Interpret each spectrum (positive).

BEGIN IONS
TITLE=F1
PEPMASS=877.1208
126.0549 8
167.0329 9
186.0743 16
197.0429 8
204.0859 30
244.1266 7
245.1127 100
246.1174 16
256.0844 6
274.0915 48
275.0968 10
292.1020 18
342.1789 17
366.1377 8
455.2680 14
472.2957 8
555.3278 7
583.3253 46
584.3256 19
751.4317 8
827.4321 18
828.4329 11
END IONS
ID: Not annotated. Observed at 281 s.

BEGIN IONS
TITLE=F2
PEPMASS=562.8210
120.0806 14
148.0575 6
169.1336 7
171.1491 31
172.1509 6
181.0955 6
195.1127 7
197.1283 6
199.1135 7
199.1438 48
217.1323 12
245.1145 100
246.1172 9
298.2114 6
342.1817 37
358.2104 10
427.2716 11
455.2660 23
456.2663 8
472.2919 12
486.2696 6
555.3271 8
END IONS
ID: Fragments with one fitting formula: 169.1336 C9H17N2O+, 120.0806 C8H10N+. Observed at 274 s.

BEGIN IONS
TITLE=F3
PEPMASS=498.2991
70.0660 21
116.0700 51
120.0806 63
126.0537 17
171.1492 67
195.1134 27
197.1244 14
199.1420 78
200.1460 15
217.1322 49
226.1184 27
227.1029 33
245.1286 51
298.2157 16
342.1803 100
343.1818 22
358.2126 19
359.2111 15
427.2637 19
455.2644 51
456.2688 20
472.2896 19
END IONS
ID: Fragments with one fitting formula: 171.1492 C9H19N2O+, 120.0806 C8H10N+, 116.0700 C5H10NO2+, 70.0660 C4H8N+. Observed at 277 s.

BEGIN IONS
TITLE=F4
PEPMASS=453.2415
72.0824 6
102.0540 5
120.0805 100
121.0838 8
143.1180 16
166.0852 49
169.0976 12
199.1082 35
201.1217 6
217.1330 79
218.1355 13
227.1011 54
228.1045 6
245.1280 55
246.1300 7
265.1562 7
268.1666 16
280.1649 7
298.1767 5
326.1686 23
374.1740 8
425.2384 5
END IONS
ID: Fragments with one fitting formula: 143.1180 C7H15N2O+, 120.0805 C8H10N+, 102.0540 C4H8NO2+. Observed at 278 s.

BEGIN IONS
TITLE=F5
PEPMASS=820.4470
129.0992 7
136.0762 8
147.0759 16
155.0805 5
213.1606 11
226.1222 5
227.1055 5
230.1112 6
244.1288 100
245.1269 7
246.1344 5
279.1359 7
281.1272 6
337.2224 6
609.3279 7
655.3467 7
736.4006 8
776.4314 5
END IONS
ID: Fragments with one fitting formula: 147.0759 C5H11N2O3+, 136.0762 C8H10NO+. Observed at 281 s.

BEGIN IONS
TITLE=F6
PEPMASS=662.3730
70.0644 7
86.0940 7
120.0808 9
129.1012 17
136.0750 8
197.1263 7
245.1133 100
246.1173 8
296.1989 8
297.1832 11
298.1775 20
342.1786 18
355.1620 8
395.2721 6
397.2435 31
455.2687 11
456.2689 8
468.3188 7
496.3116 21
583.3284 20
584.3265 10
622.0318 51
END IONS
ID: Fragments with one fitting formula: 120.0808 C8H10N+, 70.0644 C4H8N+. Observed at 280 s.

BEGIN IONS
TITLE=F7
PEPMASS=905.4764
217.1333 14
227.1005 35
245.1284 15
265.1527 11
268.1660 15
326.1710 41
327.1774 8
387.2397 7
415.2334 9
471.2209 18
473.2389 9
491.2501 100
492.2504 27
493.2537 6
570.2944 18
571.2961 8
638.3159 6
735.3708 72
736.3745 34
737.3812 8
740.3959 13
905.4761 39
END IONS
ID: [M+H]+ of C46H64N8O11; probably CC(NC(=O)C(N)C(C)C)C(=O)N1CCCC1C(=O)NC(Cc1ccccc1)C(=O)N1CCCC1C(=O)NC(CCC(=O)O)C(=O)NC(C(=O)NC(Cc1ccccc1)C(=O)O)C(C)C or a near isomer. Likely class: Carboxylic acids and derivatives. Observed at 280 s.
Candidates for C46H64N8O11 [M+H]+, with the chance of each: CC(NC(=O)C(N)C(C)C)C(=O)N1CCCC1C(=O)NC(Cc1ccccc1)C(=O)N1CCCC1C(=O)NC(CCC(=O)O)C(=O)NC(C(=O)NC(Cc1ccccc1)C(=O)O)C(C)C 78%; not listed 22%
Peak assignments: 905.4761 C46H65N8O11+ precursor; 268.1660 C13H22N3O3+; 245.1284 C14H17N2O2+; 217.1333 C13H17N2O+

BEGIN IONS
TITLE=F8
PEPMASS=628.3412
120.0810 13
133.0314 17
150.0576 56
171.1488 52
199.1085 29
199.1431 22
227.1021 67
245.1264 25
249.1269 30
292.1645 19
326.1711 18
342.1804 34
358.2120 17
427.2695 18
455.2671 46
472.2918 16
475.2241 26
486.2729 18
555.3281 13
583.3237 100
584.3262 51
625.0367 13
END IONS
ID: Fragments with one fitting formula: 120.0810 C8H10N+. Observed at 282 s.

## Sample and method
Source given for the study: food fermentation metagenome
MS platform: maXis
Preparation in this study: Standard ethanol extraction; C18 reversed-phase UHPLC on a Bruker maXis Impact, positive polarity LC-MS/MS.
Food category: Cheese_cow_hard
Material: cheddar cheese
Extract: ethanol
Method: C18 RP-UHPLC, positive, maXis Impact
Project: GFOP - Food - Plate7 cheese
Repository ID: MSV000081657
